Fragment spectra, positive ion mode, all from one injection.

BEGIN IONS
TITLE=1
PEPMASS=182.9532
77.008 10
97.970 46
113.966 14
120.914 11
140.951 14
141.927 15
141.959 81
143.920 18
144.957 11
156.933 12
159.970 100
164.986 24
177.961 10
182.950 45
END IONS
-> Reads as inorganic or metal-containing ion. Observed at 6.8 min.

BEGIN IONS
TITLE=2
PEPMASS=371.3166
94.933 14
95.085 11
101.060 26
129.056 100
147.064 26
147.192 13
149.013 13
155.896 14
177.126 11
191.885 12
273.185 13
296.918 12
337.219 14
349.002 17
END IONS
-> Tentative composition C22H43O4+. Some main peaks are unassigned, so the spectrum may be mixed. Observed at 6.8 min.

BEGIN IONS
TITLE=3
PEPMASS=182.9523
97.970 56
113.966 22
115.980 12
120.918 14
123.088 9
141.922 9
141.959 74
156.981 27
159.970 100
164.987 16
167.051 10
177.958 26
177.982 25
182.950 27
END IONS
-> Reads as inorganic or metal-containing ion. Observed at 6.8 min.

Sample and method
Source: Mus musculus
Mass spectrometer: maXis 4G
Preparation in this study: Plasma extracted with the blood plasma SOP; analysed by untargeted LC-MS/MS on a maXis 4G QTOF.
Group: germ-free mouse
Project: Nobel twin study blood plasma
Accession: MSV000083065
